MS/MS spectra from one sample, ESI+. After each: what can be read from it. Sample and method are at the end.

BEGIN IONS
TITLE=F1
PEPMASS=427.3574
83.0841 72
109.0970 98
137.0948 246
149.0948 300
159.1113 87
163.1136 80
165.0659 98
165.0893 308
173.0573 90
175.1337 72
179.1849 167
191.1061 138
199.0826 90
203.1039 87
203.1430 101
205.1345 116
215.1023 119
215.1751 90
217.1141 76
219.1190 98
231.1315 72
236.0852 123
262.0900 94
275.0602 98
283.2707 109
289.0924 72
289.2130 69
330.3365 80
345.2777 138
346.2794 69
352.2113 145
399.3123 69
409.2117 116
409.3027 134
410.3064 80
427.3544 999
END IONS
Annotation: Fragments: 165.0893 C10H13O2+, 149.0948 C10H13O+, 137.0948 C9H13O+. Best ion formula, uncertain: C29H47O2+. RT 7.4 min.

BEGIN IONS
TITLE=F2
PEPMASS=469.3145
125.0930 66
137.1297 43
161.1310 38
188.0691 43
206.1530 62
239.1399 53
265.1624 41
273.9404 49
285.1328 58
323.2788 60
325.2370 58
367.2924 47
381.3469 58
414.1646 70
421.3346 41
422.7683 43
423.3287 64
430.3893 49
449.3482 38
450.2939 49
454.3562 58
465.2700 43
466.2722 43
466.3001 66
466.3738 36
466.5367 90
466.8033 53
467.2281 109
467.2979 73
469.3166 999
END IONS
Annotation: Best ion formula, uncertain: C26H45O7+. A better scan would help confirm this. RT 7.5 min.

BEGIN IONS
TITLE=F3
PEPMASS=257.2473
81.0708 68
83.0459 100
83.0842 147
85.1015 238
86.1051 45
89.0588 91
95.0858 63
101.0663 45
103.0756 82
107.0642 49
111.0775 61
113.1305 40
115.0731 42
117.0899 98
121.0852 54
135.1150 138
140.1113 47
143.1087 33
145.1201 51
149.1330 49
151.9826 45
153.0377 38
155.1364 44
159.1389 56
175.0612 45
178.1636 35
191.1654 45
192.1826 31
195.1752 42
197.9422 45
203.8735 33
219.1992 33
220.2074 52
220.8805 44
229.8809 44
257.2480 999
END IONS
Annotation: Low-mass fragments fit 103.0756 C5H11O2+, 89.0588 C4H9O2+, 85.1015 C6H13+. Often a marker: 89.0588 (polyethylene glycol unit); isomers are possible. RT 7.6 min.

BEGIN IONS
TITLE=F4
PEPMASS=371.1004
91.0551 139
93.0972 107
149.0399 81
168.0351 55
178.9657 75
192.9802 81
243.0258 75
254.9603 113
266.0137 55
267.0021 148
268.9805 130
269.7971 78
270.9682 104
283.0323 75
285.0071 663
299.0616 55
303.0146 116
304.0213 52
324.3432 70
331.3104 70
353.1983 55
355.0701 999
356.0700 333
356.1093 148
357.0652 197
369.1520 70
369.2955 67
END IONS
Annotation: Reads as siloxane background ion. Estimated probability 0.95. RT 7.6 min.

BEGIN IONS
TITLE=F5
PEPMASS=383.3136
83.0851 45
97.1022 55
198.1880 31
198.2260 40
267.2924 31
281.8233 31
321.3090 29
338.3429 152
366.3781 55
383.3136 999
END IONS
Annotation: Best ion formula, uncertain: C21H44NaO4+. This ion alone may not settle the call. RT 7.7 min.

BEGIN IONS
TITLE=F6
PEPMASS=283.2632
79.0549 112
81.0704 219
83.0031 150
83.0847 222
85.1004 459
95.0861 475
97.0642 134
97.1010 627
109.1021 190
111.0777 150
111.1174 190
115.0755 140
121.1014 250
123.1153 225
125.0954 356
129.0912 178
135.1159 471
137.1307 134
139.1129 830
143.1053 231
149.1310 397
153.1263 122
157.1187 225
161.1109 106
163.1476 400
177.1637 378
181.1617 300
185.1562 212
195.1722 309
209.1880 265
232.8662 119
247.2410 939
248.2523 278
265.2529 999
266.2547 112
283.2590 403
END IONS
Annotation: Composition C18H35O2+; not identified further. A better scan would help confirm this. RT 7.7 min.

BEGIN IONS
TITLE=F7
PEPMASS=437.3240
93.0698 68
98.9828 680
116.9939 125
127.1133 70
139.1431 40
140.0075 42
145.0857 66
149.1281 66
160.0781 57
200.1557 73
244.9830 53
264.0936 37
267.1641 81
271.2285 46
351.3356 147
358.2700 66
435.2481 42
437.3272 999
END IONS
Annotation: Low-mass fragments fit 149.1281 C6H17N2O2+, 145.0857 C7H13O3+, 93.0698 C7H9+. RT 7.7 min.

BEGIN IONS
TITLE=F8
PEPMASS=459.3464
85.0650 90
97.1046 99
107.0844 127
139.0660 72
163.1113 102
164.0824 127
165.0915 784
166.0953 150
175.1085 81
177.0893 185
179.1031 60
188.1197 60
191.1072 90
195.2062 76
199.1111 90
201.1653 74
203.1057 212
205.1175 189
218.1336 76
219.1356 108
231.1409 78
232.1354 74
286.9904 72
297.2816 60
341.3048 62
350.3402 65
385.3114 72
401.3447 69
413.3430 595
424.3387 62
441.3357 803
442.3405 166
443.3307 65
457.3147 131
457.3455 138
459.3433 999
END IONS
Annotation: Assigned ions: 441.3357 C29H45O3+, 203.1057 C13H15O2+, 177.0893 C11H13O2+, 163.1113 C11H15O+, 107.0844 C8H11+, 85.0650 C5H9O+. Composition C29H47O4+; not identified further. RT 7.8 min.

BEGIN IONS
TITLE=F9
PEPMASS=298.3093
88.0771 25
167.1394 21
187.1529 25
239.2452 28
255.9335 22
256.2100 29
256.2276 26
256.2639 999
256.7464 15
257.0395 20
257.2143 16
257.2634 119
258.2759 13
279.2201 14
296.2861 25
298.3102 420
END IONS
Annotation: Composition C19H40NO+; not identified further. A better scan would help confirm this. RT 7.9 min.

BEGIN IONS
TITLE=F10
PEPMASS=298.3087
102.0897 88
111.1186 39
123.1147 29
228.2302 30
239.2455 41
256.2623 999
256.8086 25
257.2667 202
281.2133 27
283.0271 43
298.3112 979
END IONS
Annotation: Candidate ion formulas, none certain: C19H40NO+ (score 0.34, explains 39%). Precursor loses C3H6 to 256.2623. RT 7.9 min.

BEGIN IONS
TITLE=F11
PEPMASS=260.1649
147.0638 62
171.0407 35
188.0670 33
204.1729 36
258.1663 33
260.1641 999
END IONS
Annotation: Best ion formula, uncertain: C16H22NO2+. A better scan would help confirm this. RT 8.0 min.

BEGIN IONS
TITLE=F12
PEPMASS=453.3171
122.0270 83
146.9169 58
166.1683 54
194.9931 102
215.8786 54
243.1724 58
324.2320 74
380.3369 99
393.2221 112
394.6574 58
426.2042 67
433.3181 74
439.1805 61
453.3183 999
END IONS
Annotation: Best ion formula, uncertain: C24H46NaO6+. A better scan would help confirm this. RT 8.0 min.

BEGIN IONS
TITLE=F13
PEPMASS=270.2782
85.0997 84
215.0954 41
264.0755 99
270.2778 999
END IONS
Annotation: Best ion formula, uncertain: C17H36NO+. RT 8.0 min.

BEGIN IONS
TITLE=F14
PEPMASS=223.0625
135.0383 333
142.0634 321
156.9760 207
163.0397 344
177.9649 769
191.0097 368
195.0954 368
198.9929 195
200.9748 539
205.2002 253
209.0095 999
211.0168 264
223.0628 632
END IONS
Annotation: Likely iron adduct ion: FeC7H19O4+. A better scan would help confirm this. Estimated probability 0.77. RT 8.1 min.

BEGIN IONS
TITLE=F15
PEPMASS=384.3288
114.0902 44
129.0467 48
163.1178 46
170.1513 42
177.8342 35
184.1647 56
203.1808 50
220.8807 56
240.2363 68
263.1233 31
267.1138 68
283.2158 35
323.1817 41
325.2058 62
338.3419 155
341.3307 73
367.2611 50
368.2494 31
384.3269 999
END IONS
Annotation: Best ion formula, uncertain: C23H46NOS+. The call may need more than this one scan. RT 8.3 min.

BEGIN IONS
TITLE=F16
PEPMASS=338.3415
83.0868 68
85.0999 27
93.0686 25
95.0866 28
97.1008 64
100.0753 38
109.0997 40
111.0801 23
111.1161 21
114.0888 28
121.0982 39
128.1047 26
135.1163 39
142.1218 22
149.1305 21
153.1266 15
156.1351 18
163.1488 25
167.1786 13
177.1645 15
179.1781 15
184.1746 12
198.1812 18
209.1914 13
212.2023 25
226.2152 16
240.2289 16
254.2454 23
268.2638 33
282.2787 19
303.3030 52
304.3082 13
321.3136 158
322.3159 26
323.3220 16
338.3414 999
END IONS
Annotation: Tentatively the lipid FA 22:1 amide (C22H43NO, [M+H]+). A better scan would help confirm this. Estimated probability 0.52. RT 8.4 min.

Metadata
Organism or sample type: Homo sapiens
Instrument: maXis
Study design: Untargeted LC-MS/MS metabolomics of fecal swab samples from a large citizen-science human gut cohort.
Clinical group: healthy
Material: feces
Extract: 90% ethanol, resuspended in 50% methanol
Dataset: AmericanGut3K dataset
Tags: Fecal
